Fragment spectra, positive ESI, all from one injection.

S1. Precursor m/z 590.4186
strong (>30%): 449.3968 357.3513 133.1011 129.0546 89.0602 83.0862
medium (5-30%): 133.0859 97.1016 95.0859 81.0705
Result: Best ion formula, uncertain: C31H61NO7P+. A better scan would help confirm this. Elutes at 6.2 min.
Peak formulas, by exact mass: 81.0705 C6H9+; 83.0862 C6H11+; 95.0859 C7H11+; 97.1016 C7H13+; 129.0546 C6H9O3+; 133.1011 C10H13+; 357.3513 C26H45+

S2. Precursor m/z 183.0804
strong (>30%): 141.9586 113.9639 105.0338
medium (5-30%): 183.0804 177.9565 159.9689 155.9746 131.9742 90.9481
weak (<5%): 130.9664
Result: [M+H]+ of C13H10O, probably Benzophenone, O=C(c1ccccc1)c1ccccc1. Much of the strong signal is not assigned to this ion. Elutes at 6.2 min.

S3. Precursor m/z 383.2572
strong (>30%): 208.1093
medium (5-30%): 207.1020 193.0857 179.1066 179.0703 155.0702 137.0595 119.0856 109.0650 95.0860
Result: Best ion formula, uncertain: C25H35O3+. Elutes at 6.2 min.
Possible structures (probability): Actinopyrone D, CC=C(C)C(O)C(C)C=C(C)C=CCC(C)C=Cc1oc(OC)c(C)c(=O)c1C as [M+H-H2O]+: 16%; CC=C(C)C=C(C)C=C(C)C=CCC(C)C=Cc1oc(OC)c(C)c(=O)c1C as [M+H]+ (in silico): 12%; CC=C(C)C=C(C)C=C(C)C=CCCC=Cc1oc(OC)c(CC)c(=O)c1C as [M+H]+ (in silico): 3%; other: 69%
Peak formulas, by exact mass: 95.0860 C7H11+; 109.0650 C7H9O+; 119.0856 C9H11+; 137.0595 C8H9O2+; 155.0702 C8H11O3+; 179.0703 C10H11O3+; 179.1066 C11H15O2+; 193.0857 C11H13O3+; 207.1020 C12H15O3+; 208.1093 C12H16O3+•

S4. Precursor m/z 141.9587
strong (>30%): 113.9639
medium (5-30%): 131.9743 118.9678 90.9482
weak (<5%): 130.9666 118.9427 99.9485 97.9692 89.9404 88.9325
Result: Likely inorganic or metal-containing ion. Elutes at 6.3 min.

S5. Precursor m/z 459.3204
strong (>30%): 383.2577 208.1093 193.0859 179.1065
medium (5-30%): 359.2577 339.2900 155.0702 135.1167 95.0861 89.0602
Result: Fragments with one fitting formula: 135.1167 C10H15+, 95.0861 C7H11+, 89.0602 C4H9O2+. Candidate ion formulas, none certain: C27H43N2O4+ (97% of fragment height). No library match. Elutes at 6.3 min.

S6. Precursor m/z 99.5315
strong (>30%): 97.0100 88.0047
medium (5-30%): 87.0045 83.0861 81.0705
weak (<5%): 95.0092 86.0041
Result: No confident formula. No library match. Elutes at 6.3 min.

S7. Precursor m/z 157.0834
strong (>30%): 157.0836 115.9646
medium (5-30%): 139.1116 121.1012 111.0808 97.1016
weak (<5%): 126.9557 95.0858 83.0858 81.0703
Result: No confident formula. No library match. Elutes at 6.3 min.

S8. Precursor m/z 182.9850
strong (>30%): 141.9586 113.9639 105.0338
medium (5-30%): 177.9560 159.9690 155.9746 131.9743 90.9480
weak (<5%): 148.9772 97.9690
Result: Likely inorganic or metal-containing ion. Elutes at 6.3 min.

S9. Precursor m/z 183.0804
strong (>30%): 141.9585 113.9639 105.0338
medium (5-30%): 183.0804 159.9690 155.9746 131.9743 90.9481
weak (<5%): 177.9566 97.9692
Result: [M+H]+ of C13H10O, probably Benzophenone, O=C(c1ccccc1)c1ccccc1. Much of the strong signal is not assigned to this ion. Elutes at 6.3 min.

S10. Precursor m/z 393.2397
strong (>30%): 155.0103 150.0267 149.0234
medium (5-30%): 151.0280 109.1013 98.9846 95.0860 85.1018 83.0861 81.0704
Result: Composition C19H38O6P+; not identified further. A better scan would help confirm this. Elutes at 6.3 min.
Peak formulas, by exact mass: 81.0704 C6H9+; 83.0861 C6H11+; 85.1018 C6H13+; 95.0860 C7H11+; 98.9846 H4O4P+; 109.1013 C8H13+; 149.0234 C8H5O3+; 155.0103 C3H8O5P+

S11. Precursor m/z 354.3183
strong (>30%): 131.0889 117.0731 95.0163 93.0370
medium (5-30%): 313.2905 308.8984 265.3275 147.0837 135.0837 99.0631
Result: No confident formula. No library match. Elutes at 6.4 min.

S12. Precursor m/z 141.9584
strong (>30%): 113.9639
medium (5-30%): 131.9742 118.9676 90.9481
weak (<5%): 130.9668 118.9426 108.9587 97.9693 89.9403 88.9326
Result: Likely inorganic or metal-containing ion. Elutes at 6.4 min.

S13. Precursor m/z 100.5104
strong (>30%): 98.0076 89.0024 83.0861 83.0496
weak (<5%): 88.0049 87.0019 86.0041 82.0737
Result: No confident formula. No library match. Elutes at 6.4 min.

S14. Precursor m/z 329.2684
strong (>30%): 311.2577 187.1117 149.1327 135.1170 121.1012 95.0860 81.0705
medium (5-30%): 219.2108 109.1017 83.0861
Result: Composition C19H37O4+; not identified further. Class: Glycerolipids. Elutes at 6.4 min.
Peak formulas, by exact mass: 81.0705 C6H9+; 83.0861 C6H11+; 95.0860 C7H11+; 109.1017 C8H13+; 121.1012 C9H13+; 135.1170 C10H15+; 149.1327 C11H17+; 219.2108 C16H27+; 311.2577 C19H35O3+ (loss of H2O)

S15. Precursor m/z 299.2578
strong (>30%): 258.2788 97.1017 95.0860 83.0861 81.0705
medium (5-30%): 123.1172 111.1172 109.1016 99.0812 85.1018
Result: Ion C18H35O3+, likely [M+H]+ of C18H34O3; structure open. Elutes at 6.4 min.
Possible structures for C18H34O3 [M+H]+ (probability): FA 18:1+1O, CCCCCCCCC1OC1CCCCCCCC(=O)O: 29%; 10-Oxooctadecanoic acid, CCCCCCCCC(=O)CCCCCCCCC(=O)O: 5%; 12-Oxooctadecanoic acid, CCCCCCC(=O)CCCCCCCCCCC(=O)O: 4%; other: 62%
Peak formulas, by exact mass: 81.0705 C6H9+; 83.0861 C6H11+; 85.1018 C6H13+; 95.0860 C7H11+; 97.1017 C7H13+; 99.0812 C6H11O+; 109.1016 C8H13+; 111.1172 C8H15+; 123.1172 C9H15+

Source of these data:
Sample origin: Streptomyces albus
Acquired on: Q Exactive
Preparation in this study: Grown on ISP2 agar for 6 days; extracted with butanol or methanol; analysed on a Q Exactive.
Strain: ATCC 21838
Time: 6 days
Medium: ISP2 agar
Dataset: Streptomyces albus ATCC 21838
